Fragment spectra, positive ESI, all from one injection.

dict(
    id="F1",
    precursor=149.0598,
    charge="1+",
    peaks=[(93.0703, 5, "C7H9+ loss of C2O2"), (107.0492, 39, "C7H7O+ loss of C2H2O"), (149.0597, 100, "precursor")]
)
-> Composition C9H9O2+; not identified further. This scan alone may not settle the call. It comes off at 10.0 min.
Possible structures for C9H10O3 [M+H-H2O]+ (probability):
- 22% 3-(4-hydroxyphenyl)propionic acid, O=C(O)CCc1ccc(O)cc1
- 78% other

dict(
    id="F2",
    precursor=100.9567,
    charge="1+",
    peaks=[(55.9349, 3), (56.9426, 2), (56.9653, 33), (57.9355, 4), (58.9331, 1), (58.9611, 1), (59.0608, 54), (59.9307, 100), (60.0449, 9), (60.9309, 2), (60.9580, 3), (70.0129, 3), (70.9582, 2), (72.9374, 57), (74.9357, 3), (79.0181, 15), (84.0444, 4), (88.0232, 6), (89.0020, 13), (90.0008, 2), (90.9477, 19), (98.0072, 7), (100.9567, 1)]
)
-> Reads as inorganic or metal-containing ion. This scan alone may not settle the call. It comes off at 11.9 min.

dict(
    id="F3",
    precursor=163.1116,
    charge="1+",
    peaks=[(105.0335, 15, "C7H5O+ loss of C4H10"), (135.0467, 3), (147.0805, 42, "C10H11O+ loss of CH4"), (163.1116, 100, "precursor")]
)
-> C11H15O+; most likely C11H14O as [M+H]+. No structure assigned. It comes off at 10.1 min.

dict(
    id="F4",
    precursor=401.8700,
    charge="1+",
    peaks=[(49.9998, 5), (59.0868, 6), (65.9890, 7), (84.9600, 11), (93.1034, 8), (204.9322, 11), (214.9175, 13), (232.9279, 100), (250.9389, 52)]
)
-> Reads as inorganic or metal-containing ion. It comes off at 12.0 min.

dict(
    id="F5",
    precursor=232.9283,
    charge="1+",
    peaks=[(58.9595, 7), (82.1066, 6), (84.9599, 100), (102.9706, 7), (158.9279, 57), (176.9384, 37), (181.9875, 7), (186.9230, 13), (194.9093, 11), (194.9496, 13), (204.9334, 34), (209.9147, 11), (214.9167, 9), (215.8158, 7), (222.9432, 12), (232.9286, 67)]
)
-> Reads as inorganic or metal-containing ion. It comes off at 12.1 min.

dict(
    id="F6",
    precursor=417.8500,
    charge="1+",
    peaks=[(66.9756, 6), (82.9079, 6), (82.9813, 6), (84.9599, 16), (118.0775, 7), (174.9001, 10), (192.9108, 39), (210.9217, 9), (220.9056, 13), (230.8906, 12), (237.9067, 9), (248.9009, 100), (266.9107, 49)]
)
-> Reads as inorganic or metal-containing ion. It comes off at 12.0 min.

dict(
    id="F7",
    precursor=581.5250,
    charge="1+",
    peaks=[(65.9491, 5), (164.8470, 6), (168.7950, 6), (203.0434, 7), (227.2395, 7), (279.2787, 34, "C18H35N2+"), (280.2633, 99, "C18H34NO+"), (281.2954, 43, "C18H37N2+"), (282.2793, 100, "C18H36NO+"), (297.2916, 13), (299.3065, 14, "C18H39N2O+"), (363.7866, 7), (398.8325, 7), (430.0406, 6), (455.9779, 7), (470.4333, 7), (535.5248, 15)]
)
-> Ion formula probably C35H69N2O4+. It comes off at 9.6 min.

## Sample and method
Instrument: Q Exactive
Run type: standard
Method: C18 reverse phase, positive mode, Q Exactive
Material: standard mix
Project: CMI - SEED - Cecum Metabolomics
Accession: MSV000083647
